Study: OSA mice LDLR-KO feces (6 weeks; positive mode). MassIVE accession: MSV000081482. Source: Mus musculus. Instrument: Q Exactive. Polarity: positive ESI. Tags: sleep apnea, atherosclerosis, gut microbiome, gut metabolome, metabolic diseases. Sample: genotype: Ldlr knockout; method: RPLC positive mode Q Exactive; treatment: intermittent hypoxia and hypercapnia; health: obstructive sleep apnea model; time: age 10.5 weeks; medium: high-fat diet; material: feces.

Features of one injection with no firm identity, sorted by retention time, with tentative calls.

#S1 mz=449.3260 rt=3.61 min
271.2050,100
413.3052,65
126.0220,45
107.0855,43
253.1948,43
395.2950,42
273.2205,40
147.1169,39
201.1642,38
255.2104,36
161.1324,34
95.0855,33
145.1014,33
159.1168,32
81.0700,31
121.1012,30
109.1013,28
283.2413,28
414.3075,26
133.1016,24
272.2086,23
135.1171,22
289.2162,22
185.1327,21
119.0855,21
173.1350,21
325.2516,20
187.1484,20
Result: Neutral losses: 2 H2O to 413.3052, 3 H2O to 395.2950. Fragments with one fitting formula: 161.1324 C12H17+, 159.1168 C12H15+, 147.1169 C11H15+, 145.1014 C11H13+, 135.1171 C10H15+, 133.1016 C10H13+, 121.1012 C9H13+, 119.0855 C9H11+, 109.1013 C8H13+, 107.0855 C8H11+, 95.0855 C7H11+, 81.0700 C6H9+. Formula: undetermined. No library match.

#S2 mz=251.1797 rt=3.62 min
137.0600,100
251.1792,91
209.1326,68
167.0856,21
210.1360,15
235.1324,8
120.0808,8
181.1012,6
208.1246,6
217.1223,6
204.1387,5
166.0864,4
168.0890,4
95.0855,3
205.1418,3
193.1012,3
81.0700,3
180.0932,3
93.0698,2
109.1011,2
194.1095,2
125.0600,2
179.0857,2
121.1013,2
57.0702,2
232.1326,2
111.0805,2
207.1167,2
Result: Tentative composition C19H23+. May be an in-source fragment.

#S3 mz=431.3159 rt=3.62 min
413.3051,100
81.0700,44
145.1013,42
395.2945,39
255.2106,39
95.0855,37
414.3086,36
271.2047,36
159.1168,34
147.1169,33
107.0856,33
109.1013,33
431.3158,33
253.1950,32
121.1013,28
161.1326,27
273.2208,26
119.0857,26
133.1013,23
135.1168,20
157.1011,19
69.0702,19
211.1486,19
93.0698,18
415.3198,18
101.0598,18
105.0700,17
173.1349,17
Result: Neutral losses: H2O to 413.3051, 2 H2O to 395.2945. Fragments with one fitting formula: 161.1326 C12H17+, 159.1168 C12H15+, 157.1011 C12H13+, 147.1169 C11H15+, 145.1013 C11H13+, 135.1168 C10H15+, 133.1013 C10H13+, 121.1013 C9H13+, 119.0857 C9H11+, 109.1013 C8H13+, 107.0856 C8H11+, 105.0700 C8H9+, 95.0855 C7H11+, 93.0698 C7H9+, 81.0700 C6H9+, 69.0702 C5H9+. Formula: undetermined. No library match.

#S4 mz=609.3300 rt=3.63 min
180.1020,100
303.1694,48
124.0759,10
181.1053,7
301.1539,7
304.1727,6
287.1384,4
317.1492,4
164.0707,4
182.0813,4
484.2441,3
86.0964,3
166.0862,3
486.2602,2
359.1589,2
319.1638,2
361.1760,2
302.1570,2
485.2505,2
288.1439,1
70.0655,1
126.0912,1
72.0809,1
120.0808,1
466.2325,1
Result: Ion C33H45N4O7+, likely [M+H]+ of C33H44N4O7; structure open. Confidence 0.86.
Assigned peaks: 124.0759 = C7H10NO+; 180.1020 = C10H14NO2+; 287.1384 = C16H19N2O3+; 301.1539 = C17H21N2O3+; 303.1694 = C17H23N2O3+
Structure candidates for C33H44N4O7 [M+H]+, most likely first: CCC1=C(C)C(Cc2[nH]c(Cc3[nH]c(CC4NC(=O)C(C)=C4CCO)c(C)c3CCC(=O)O)c(CCC(=O)O)c2C)NC1=O: 30%; CC=C1C(=O)NC(Cc2[nH]c(Cc3[nH]c(=CC4NC(=O)C(C)C4CC)c(=CO)c3CCC(=O)O)c(CCC(=O)O)c2C)C1C: 4%; CCC1C(=O)NC(Cc2[nH]c(Cc3[nH]c(C=C4NC(=O)C(C)C4CC)c(C)c3CCC(=O)O)c(CCC(=O)O)c2C)C1=CO: 4%; other: 62%

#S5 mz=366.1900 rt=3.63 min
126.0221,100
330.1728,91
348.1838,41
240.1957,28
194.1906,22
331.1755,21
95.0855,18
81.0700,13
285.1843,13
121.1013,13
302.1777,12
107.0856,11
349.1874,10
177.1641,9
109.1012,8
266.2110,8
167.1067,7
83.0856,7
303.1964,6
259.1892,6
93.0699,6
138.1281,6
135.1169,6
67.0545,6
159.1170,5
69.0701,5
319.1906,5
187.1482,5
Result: Fragments with one fitting formula: 159.1170 C12H15+, 138.1281 C9H16N+, 135.1169 C10H15+, 121.1013 C9H13+, 109.1012 C8H13+, 107.0856 C8H11+, 95.0855 C7H11+, 93.0699 C7H9+, 83.0856 C6H11+, 81.0700 C6H9+, 69.0701 C5H9+, 67.0545 C5H7+. Formula: undetermined. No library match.

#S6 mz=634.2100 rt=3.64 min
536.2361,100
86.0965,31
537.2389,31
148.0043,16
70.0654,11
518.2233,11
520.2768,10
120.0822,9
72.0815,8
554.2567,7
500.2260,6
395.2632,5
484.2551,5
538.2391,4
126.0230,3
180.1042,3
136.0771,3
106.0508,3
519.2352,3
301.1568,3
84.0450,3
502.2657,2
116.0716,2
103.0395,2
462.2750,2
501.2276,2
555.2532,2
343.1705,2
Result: Neutral losses: H3PO4 to 536.2361. Fragments with one fitting formula: 86.0965 C5H12N+, 72.0815 C4H10N+, 70.0654 C4H8N+. Often a marker: 86.0965 (leucine or isoleucine immonium); isomers are possible. Formula: undetermined. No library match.

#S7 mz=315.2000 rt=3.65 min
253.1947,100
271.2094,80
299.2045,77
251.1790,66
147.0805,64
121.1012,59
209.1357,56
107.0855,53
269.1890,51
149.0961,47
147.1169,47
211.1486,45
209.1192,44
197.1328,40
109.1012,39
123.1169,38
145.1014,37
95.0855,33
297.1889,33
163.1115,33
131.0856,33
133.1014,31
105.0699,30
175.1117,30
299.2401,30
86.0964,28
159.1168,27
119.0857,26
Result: Neutral losses: H2O to 297.1889, CO2 to 271.2094. Fragments with one fitting formula: 123.1169 C9H15+, 121.1012 C9H13+, 109.1012 C8H13+, 107.0855 C8H11+, 105.0699 C8H9+, 95.0855 C7H11+, 86.0964 C5H12N+. Often a marker: 86.0964 (leucine or isoleucine immonium); isomers are possible. Formula: undetermined. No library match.

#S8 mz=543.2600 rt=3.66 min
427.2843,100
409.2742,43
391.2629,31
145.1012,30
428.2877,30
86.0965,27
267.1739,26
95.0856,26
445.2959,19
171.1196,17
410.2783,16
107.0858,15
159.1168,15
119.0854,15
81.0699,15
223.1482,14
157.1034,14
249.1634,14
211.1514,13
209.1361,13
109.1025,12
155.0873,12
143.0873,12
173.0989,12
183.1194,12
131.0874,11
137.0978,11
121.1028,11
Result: Fragments with one fitting formula: 159.1168 C12H15+, 145.1012 C11H13+, 119.0854 C9H11+, 107.0858 C8H11+, 95.0856 C7H11+, 86.0965 C5H12N+, 81.0699 C6H9+. Often a marker: 86.0965 (leucine or isoleucine immonium); isomers are possible. Formula: undetermined. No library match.

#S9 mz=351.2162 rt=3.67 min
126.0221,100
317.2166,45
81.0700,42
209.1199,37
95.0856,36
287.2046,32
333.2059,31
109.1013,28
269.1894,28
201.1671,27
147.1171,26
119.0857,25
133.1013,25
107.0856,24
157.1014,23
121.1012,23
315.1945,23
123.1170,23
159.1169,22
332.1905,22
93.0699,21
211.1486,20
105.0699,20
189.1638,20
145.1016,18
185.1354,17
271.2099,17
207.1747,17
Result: Ion formula C20H31O5+; adduct and structure open. Confidence 0.98.
Assigned peaks: 81.0700 = C6H9+; 93.0699 = C7H9+; 95.0856 = C7H11+; 105.0699 = C8H9+; 107.0856 = C8H11+; 109.1013 = C8H13+; 119.0857 = C9H11+; 121.1012 = C9H13+; 123.1170 = C9H15+; 133.1013 = C10H13+; 145.1016 = C11H13+; 147.1171 = C11H15+; 157.1014 = C12H13+; 159.1169 = C12H15+; 189.1638 = C14H21+; 207.1747 = C14H23O+; 269.1894 = C19H25O+ (loss of CH6O4); 315.1945 = C20H27O3+ (loss of 2 H2O); 333.2059 = C20H29O4+ (loss of H2O)

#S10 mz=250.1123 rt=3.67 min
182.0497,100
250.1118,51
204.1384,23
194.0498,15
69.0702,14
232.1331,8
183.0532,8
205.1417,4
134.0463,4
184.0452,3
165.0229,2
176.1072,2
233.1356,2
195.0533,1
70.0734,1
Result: Tentatively N-(3-methylbut-2-enyl)-2-methylsulfanyl-7H-purin-6-amine, CSc1nc(NCC=C(C)C)c2[nH]cnc2n1 (C11H15N5S, [M+H]+). Confidence 0.69.
Assigned peaks: 69.0702 = C5H9+; 182.0497 = C6H8N5S+ (loss of C5H8); 194.0498 = C7H8N5S+ (loss of C4H8); 204.1384 = C11H16N4+•; 250.1118 = C11H16N5S+ (precursor)
Structure candidates for C11H15N5S [M+H]+, most likely first: N-(3-methylbut-2-enyl)-2-methylsulfanyl-7H-purin-6-amine, CSc1nc(NCC=C(C)C)c2[nH]cnc2n1: 69%; other: 31%

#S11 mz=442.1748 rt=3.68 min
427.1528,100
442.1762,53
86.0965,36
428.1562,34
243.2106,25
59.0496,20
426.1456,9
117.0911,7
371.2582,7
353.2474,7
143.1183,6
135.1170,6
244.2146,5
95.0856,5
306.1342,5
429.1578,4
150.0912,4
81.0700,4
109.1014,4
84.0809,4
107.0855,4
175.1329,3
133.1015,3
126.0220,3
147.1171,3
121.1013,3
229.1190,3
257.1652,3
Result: Fragments with one fitting formula: 143.1183 C7H15N2O+, 135.1170 C10H15+, 95.0856 C7H11+, 86.0965 C5H12N+, 59.0496 C3H7O+. Often a marker: 86.0965 (leucine or isoleucine immonium); isomers are possible. Formula: undetermined. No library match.

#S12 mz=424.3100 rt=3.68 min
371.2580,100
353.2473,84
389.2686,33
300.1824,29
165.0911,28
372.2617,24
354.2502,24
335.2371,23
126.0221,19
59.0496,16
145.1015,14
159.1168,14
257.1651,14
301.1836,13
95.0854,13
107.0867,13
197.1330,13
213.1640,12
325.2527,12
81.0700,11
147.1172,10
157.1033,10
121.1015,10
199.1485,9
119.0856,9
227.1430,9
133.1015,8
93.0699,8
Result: Fragments with one fitting formula: 159.1168 C12H15+, 147.1172 C11H15+, 145.1015 C11H13+, 133.1015 C10H13+, 121.1015 C9H13+, 119.0856 C9H11+, 107.0867 C8H11+, 95.0854 C7H11+, 93.0699 C7H9+, 81.0700 C6H9+, 59.0496 C3H7O+. Formula: undetermined. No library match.

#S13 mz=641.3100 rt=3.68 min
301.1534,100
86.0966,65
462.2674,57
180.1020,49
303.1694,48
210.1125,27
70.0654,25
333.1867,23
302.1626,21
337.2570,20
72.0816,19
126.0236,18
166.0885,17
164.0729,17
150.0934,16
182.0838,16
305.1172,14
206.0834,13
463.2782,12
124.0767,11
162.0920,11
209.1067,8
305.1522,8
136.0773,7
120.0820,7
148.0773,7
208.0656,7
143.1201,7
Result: Fragments with one fitting formula: 124.0767 C7H10NO+, 86.0966 C5H12N+, 72.0816 C4H10N+, 70.0654 C4H8N+. Often a marker: 86.0966 (leucine or isoleucine immonium), 70.0654 (proline immonium); isomers are possible. Formula: undetermined. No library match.

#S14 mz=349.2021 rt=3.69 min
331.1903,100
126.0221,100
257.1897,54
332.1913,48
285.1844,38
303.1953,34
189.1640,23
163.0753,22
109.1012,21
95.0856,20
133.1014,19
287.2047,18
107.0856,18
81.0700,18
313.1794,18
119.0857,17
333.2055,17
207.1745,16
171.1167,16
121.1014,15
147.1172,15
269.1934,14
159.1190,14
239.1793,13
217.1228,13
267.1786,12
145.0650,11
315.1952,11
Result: Ion C20H29O5+, likely [M+H]+ of C20H28O5; structure open. Confidence 0.87.
Assigned peaks: 81.0700 = C6H9+; 95.0856 = C7H11+; 107.0856 = C8H11+; 109.1012 = C8H13+; 119.0857 = C9H11+; 121.1014 = C9H13+; 133.1014 = C10H13+; 145.0650 = C10H9O+; 147.1172 = C11H15+; 163.0753 = C10H11O2+; 171.1167 = C13H15+; 189.1640 = C14H21+; 207.1745 = C14H23O+; 217.1228 = C14H17O2+; 239.1793 = C18H23+; 257.1897 = C18H25O+ (loss of C2H4O4); 285.1844 = C19H25O2+ (loss of CH2O2 + H2O); 303.1953 = C19H27O3+ (loss of CH2O2); 313.1794 = C20H25O3+ (loss of 2 H2O); 331.1903 = C20H27O4+ (loss of H2O)

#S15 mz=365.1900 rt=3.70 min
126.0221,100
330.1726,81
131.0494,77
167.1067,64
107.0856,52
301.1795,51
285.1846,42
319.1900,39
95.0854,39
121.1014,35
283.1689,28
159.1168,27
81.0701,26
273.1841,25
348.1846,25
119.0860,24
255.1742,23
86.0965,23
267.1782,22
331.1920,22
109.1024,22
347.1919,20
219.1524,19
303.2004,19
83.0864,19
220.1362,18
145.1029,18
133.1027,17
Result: Reads as calcium adduct ion (CaC15H35NO4S+). Confidence 0.51.

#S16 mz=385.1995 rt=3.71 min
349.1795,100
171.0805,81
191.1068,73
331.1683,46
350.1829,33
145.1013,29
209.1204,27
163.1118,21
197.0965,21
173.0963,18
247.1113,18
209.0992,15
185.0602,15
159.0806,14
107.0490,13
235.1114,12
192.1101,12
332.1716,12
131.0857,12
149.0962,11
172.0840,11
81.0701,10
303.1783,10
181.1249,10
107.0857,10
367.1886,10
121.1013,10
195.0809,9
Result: Tentative composition C23H29O5+. Confidence 0.90.
Assigned peaks: 81.0701 = C6H9+; 107.0490 = C7H7O+; 107.0857 = C8H11+; 121.1013 = C9H13+; 131.0857 = C10H11+; 145.1013 = C11H13+; 149.0962 = C10H13O+; 159.0806 = C11H11O+; 163.1118 = C11H15O+; 171.0805 = C12H11O+; 173.0963 = C12H13O+; 185.0602 = C12H9O2+; 191.1068 = C12H15O2+; 195.0809 = C14H11O+; 197.0965 = C14H13O+; 235.1114 = C17H15O+; 331.1683 = C23H23O2+ (loss of 3 H2O); 349.1795 = C23H25O3+ (loss of 2 H2O); 367.1886 = C23H27O4+ (loss of H2O)

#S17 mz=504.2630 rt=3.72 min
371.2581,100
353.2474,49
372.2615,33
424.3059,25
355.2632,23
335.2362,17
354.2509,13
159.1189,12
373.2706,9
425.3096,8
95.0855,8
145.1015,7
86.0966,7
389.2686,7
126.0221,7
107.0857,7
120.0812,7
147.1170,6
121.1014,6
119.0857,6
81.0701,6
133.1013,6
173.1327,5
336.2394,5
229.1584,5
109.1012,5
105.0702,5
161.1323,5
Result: Tentative composition C24H42NO8S+.

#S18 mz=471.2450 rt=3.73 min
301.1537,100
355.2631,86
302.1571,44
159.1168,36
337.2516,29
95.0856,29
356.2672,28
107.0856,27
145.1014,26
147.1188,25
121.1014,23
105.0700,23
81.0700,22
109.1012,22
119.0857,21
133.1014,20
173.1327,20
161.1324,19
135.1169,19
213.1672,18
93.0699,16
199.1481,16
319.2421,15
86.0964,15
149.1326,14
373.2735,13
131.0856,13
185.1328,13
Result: Fragments with one fitting formula: 173.1327 C13H17+, 161.1324 C12H17+, 159.1168 C12H15+, 149.1326 C11H17+, 145.1014 C11H13+, 135.1169 C10H15+, 133.1014 C10H13+, 131.0856 C10H11+, 121.1014 C9H13+, 119.0857 C9H11+, 109.1012 C8H13+, 107.0856 C8H11+, 105.0700 C8H9+, 95.0856 C7H11+, 93.0699 C7H9+, 86.0964 C5H12N+, 81.0700 C6H9+. Formula: undetermined. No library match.

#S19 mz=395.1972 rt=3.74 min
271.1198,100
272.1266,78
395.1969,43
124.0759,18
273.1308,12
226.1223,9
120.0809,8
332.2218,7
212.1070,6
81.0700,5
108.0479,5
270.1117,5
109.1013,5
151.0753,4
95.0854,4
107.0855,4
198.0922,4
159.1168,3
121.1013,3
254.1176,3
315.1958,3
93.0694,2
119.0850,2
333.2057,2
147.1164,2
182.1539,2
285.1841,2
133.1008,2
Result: Tentative composition C23H27N2O4+. Confidence 0.81.
Assigned peaks: 81.0700 = C6H9+; 95.0854 = C7H11+; 109.1013 = C8H13+; 120.0809 = C8H10N+; 124.0759 = C7H10NO+; 151.0753 = C9H11O2+; 212.1070 = C14H14NO+; 226.1223 = C15H16NO+; 270.1117 = C16H16NO3+; 271.1198 = C16H17NO3+•; 272.1266 = C16H18NO3+; 395.1969 = C23H27N2O4+ (precursor)
